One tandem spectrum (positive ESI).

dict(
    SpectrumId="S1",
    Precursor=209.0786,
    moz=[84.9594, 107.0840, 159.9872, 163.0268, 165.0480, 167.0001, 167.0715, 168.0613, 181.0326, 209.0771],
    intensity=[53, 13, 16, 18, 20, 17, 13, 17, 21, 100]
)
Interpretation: Tentative composition C9H14NaO4+. This scan alone may not settle the call. Much of the strong signal is not assigned to this ion. It comes off at 17 s.

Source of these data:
Mass spectrometer: maXis 4G
Run type: blank
Dataset: Nobel twin study blood plasma
